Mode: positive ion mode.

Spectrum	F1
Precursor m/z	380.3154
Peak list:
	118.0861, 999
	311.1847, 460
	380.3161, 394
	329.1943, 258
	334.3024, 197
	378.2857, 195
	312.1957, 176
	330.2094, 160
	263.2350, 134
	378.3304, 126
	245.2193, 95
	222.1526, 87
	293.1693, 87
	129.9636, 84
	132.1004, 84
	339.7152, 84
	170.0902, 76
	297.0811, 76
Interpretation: Composition C23H42NO3+; not identified further. Eluted at 569 s.

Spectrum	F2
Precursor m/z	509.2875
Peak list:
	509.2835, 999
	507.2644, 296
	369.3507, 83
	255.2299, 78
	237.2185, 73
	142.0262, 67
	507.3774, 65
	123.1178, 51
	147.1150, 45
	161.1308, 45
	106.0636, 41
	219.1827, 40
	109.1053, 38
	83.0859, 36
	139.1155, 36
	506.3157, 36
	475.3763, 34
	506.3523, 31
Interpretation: By mass alone: 83.0859 C6H11+. Eluted at 571 s.

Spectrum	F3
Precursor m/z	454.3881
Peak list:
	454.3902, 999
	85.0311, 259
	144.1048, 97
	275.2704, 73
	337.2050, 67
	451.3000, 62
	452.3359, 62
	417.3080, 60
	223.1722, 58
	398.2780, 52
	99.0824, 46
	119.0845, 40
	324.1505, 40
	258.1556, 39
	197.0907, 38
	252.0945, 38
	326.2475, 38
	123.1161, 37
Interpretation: Composition C27H52NO4+; not identified further. This scan alone may not settle the call. Eluted at 543 s.

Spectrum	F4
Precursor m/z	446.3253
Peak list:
	182.0800, 999 (C9H12NO3+)
	136.0760, 513 (C8H10NO+)
	165.0548, 365 (C9H9O3+)
	446.3309, 272 (C27H44NO4+ precursor)
	183.0845, 219
	443.3396, 106
	137.0763, 89
	357.2803, 78
	147.0442, 70 (C9H7O2+)
	429.3322, 69
	443.3128, 63
	165.0893, 61
	400.3188, 52 (C26H42NO2+)
	377.2690, 50 (C23H37O4+)
	98.9844, 48
	444.3330, 48
	398.2680, 47 (C25H36NO3+)
	444.3814, 47
Interpretation: Composition C27H44NO4+; not identified further. Class: Carboxylic acids and derivatives. This scan alone may not settle the call. Confidence 0.95. Eluted at 558 s.

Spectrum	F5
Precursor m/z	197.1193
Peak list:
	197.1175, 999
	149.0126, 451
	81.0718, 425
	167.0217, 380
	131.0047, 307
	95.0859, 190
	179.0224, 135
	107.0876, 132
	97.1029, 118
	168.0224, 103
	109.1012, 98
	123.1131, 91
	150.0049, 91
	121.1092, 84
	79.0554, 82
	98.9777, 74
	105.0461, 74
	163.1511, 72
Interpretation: By mass alone: 95.0859 C7H11+. Eluted at 547 s.

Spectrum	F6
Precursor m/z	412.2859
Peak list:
	150.0589, 999 (C5H12NO2S+)
	412.2826, 350 (C23H42NO3S+ precursor)
	364.2813, 302
	133.0302, 220
	104.0521, 125 (C4H10NS+)
	245.2235, 96
	373.7438, 78
	394.2975, 76
	75.0305, 74
	336.1948, 74
	85.0363, 72
	107.0905, 72
	291.2424, 67
	194.9966, 63
	317.1902, 63
	410.4073, 60
	173.1085, 58
	157.0461, 56
Interpretation: Probably FA 18:2 amide of methionine, C23H41NO3S, as [M+H]+. Confidence 0.75. Eluted at 562 s.

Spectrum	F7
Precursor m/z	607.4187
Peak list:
	165.0901, 999 (C10H13O2+)
	431.3879, 348 (C29H51O2+)
	166.0941, 132
	604.3753, 96
	605.4388, 91
	605.3538, 78
	604.4052, 68
	147.1183, 59
	253.0952, 47
	148.0046, 40
	607.4255, 39 (C35H59O8+ precursor)
	279.2359, 38
	604.3203, 35
	137.0922, 34
	334.2497, 34
	216.0046, 33
	433.3957, 33
	339.1855, 32
Interpretation: Ion formula probably C35H59O8+. This scan alone may not settle the call. Confidence 0.80. Eluted at 560 s.

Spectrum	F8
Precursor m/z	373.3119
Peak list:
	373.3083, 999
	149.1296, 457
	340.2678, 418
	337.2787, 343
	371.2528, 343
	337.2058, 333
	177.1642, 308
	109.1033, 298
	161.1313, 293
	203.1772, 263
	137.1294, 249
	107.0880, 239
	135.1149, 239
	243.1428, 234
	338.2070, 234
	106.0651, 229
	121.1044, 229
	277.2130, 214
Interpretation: Ion formula probably C21H42NO4+. What was isolated is the M+1 isotope of that ion. Eluted at 555 s.

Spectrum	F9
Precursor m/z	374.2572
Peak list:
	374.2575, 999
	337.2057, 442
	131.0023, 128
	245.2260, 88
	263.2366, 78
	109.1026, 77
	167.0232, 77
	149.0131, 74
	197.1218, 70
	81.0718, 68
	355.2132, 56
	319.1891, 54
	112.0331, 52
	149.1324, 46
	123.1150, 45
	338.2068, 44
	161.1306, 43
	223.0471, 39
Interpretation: By mass alone: 149.1324 C11H17+. Eluted at 547 s.

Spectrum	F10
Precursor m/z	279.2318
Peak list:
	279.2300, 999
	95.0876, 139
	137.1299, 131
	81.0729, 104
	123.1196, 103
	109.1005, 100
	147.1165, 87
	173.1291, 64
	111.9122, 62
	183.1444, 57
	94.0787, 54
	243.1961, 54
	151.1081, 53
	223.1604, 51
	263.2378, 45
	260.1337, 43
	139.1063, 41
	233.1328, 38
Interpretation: Ion formula probably C18H31O2+. Eluted at 551 s.

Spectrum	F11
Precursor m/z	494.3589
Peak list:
	494.3603, 999 (C25H53NO6P+ precursor)
	322.3459, 443 (C22H44N+)
	323.3484, 102
	340.3556, 91 (C22H46NO+)
	492.3733, 75
	478.3650, 73
	475.3717, 67
	453.3315, 62 (C23H50O6P+)
	451.3165, 45 (C23H48O6P+)
	98.9848, 41 (H4O4P+)
	155.0084, 41
	142.0264, 39 (C2H9NO4P+)
	420.3204, 35
	229.0521, 34
	491.3208, 30
	97.1009, 29 (C7H13+)
	350.2574, 27
	198.0516, 26 (C5H13NO5P+)
Interpretation: Probably LPE O-20:1, C25H52NO6P, as [M+H]+. Confidence 0.75. Eluted at 571 s.

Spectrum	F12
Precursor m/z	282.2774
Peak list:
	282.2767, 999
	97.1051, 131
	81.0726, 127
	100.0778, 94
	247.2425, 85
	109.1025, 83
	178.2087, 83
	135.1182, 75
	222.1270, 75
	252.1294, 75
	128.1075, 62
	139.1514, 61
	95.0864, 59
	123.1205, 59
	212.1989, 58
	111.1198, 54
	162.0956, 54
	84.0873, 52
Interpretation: Not annotated. Eluted at 573 s.

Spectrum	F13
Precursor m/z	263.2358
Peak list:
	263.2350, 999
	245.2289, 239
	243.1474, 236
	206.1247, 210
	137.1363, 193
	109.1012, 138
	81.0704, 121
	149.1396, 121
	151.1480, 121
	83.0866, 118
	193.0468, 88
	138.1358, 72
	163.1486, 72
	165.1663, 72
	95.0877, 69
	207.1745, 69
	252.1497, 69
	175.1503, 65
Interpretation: Neutral losses: C4H8 to 207.1745. By mass alone: 163.1486 C12H19+, 151.1480 C11H19+, 109.1012 C8H13+, 81.0704 C6H9+. Eluted at 546 s.

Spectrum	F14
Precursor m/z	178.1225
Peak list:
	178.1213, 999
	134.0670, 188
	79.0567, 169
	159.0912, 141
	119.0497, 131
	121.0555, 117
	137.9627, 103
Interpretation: Composition C11H16NO+; not identified further. This scan alone may not settle the call. Eluted at 562 s.

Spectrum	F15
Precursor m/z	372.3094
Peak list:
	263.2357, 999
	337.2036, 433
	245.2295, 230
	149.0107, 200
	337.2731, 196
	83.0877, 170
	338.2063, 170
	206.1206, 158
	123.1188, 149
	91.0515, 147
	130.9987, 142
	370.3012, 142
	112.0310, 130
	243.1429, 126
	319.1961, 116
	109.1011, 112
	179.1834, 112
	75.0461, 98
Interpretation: Tentatively the lipid MG 18:2 (C21H38O4, [M+NH4]+). Some main peaks are unassigned, so the spectrum may be mixed. Eluted at 550 s.

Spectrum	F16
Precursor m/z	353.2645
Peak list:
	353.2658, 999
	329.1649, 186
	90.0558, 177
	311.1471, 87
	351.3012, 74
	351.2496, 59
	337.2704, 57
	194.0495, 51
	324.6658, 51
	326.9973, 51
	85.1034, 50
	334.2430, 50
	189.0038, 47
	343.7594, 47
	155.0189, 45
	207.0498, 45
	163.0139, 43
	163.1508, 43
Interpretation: Composition C19H38NaO4+; not identified further. This ion alone may not settle the call. Eluted at 570 s.

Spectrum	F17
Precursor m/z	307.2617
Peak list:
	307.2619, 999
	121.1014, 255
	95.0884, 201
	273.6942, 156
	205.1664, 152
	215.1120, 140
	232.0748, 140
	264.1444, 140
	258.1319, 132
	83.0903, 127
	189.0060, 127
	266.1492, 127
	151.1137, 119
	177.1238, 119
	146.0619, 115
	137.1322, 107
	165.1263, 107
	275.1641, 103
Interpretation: Ion formula probably C20H35O2+. Some main peaks are unassigned, so the spectrum may be mixed. Eluted at 562 s.

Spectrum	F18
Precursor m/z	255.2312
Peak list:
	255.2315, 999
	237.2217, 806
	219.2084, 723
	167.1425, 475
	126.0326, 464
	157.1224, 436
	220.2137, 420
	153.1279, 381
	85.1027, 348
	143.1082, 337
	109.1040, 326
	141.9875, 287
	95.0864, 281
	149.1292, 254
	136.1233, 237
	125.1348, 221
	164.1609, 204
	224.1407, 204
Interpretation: Tentatively the lipid FA 16:1 (C16H30O2, [M+H]+). Some main peaks are unassigned, so the spectrum may be mixed. Eluted at 566 s.

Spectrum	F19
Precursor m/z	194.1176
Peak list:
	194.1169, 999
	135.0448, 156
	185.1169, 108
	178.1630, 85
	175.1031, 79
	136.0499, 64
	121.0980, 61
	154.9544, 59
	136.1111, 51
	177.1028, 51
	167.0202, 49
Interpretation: Ion formula probably C11H16NO2+. Eluted at 543 s.

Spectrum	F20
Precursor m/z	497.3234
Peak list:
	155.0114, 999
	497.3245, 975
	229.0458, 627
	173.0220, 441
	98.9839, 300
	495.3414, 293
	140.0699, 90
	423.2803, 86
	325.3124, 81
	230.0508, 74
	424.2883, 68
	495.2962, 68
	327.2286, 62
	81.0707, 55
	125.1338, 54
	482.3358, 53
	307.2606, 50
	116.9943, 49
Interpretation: Ion formula probably C24H50O8P+. This scan alone may not settle the call. Eluted at 556 s.

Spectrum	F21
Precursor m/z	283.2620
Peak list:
	283.2620, 999 (C18H35O2+ precursor)
	237.2210, 852 (C16H29O+)
	219.2116, 395
	97.1025, 198
	83.0852, 195 (C6H11+)
	149.1339, 181
	238.2256, 139
	123.1167, 108 (C9H15+)
	135.1182, 105
	139.1096, 100
	121.1034, 82
	265.2486, 82
	228.2068, 79
	220.2177, 73
	209.1896, 71 (C14H25O+)
	111.0861, 66
	177.1605, 60
	227.2021, 59
Interpretation: Probably FA 16:1 ethyl ester, C18H34O2, as [M+H]+. Confidence 0.75. Eluted at 558 s.

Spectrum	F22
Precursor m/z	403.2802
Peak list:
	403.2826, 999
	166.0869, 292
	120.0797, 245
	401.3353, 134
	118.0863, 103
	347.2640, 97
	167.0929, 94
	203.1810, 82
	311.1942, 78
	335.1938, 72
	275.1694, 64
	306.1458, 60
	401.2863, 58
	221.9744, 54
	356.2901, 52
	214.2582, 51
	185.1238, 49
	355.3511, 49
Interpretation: By mass alone: 118.0863 C5H12NO2+. Eluted at 568 s.

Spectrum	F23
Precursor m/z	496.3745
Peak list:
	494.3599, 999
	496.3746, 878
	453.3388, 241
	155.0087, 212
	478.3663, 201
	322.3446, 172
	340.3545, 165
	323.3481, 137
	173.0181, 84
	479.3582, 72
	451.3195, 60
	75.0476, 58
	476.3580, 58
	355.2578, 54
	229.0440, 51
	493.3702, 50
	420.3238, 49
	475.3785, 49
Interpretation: Ion formula probably C25H55NO6P+. This scan alone may not settle the call. Eluted at 569 s.

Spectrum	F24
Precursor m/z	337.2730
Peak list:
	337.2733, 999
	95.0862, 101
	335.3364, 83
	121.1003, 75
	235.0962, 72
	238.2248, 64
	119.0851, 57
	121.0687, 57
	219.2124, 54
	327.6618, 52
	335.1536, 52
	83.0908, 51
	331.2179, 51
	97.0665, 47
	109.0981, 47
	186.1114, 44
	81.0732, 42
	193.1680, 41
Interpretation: Composition C21H37O3+; not identified further. Eluted at 540 s.

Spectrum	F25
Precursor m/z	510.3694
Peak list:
	142.0259, 999 (C2H9NO4P+)
	369.3503, 426 (C27H45+)
	341.3027, 124
	370.3535, 105
	374.2557, 72
	147.1149, 47
	161.1316, 45 (C12H17+)
	143.0284, 31
	507.3693, 30
Interpretation: [M+H]+ of C29H52NO4P; probably CC(C)CCCC(C)C1CCC2C3CC=C4CC(OP(=O)(O)OCCN)CCC4(C)C3CCC12C or a near isomer. This scan alone may not settle the call. Confidence 0.70. Eluted at 550 s.
Chance of each structure: CC(C)CCCC(C)C1CCC2C3CC=C4CC(OP(=O)(O)OCCN)CCC4(C)C3CCC12C as [M+H]+: 0.19; CC(C)CCCC(C)C1CCC2C3CC=C4CC(OP5(=O)OCCO5)CCC4(C)C3CCC12C as [M+NH4]+: 0.04; other: 0.77

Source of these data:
Species: Mus musculus
Mass spectrometer: maXis
Preparation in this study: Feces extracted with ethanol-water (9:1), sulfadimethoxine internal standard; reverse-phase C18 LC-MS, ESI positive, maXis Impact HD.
Sample metadata: time: 5 months; antibiotics: none; method: reverse phase C18, ESI positive, maXis Impact HD; extract: ethanol-water (9:1); treatment: high-fat diet; strain: FVB; health: NASH driven HCC, TGFbRflox/flox; material: feces
Study: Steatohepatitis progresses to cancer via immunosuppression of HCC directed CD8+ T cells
